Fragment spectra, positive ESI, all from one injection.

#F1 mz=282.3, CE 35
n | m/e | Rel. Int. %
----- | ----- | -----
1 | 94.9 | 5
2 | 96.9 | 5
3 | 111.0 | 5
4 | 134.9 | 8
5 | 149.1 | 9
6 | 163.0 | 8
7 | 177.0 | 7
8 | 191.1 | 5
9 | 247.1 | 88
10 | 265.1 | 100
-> Tentative composition C18H36NO+. The call may need more than this one scan. Retention time: 5518 s.

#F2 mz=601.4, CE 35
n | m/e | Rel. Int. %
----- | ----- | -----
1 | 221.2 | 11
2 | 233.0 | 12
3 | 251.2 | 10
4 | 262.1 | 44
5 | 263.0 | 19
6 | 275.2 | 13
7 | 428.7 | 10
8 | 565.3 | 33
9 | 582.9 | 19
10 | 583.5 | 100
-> Tentative composition C40H57O4+. The call may need more than this one scan. Retention time: 5513 s.

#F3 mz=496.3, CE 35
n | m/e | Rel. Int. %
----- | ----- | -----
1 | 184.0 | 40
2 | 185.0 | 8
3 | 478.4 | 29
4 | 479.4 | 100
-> Tentative composition C24H51NO7P+. The call may need more than this one scan. Retention time: 5506 s.

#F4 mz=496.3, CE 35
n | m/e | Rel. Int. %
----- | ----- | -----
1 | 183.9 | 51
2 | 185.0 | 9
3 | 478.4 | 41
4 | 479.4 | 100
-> Tentative composition C24H51NO7P+. The call may need more than this one scan. Retention time: 5501 s.

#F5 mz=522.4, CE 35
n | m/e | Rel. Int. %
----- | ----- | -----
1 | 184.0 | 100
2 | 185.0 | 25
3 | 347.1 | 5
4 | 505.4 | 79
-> Tentative composition C26H53NO7P+. The call may need more than this one scan. Retention time: 5501 s.

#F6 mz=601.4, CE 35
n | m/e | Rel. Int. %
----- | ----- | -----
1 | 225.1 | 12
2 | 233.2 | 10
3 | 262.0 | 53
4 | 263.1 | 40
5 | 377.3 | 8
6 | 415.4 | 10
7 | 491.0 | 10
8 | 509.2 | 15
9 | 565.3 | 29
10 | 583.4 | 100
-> Tentative composition C40H57O4+. The call may need more than this one scan. Retention time: 5515 s.

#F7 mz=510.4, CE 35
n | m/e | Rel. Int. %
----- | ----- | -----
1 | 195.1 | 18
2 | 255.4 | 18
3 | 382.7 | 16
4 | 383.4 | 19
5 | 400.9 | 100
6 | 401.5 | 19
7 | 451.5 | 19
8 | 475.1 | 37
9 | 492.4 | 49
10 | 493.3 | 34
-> Tentative composition C25H52NO9+. The call may need more than this one scan. Retention time: 5514 s.

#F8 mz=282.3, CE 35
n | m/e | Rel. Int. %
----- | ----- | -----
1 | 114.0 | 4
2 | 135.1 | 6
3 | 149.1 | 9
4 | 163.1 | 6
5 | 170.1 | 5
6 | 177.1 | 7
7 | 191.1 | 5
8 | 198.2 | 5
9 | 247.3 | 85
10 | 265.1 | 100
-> Tentative composition C18H36NO+. The call may need more than this one scan. Retention time: 5516 s.

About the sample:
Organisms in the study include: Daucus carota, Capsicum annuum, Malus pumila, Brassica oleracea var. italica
Acquired on: LTQ-FT (Thermo Fisher Scientific)
This injection: tissue: shoot; organism: Spinacia oleracea; isolate: KDRI2022_SE62_KP013
Title: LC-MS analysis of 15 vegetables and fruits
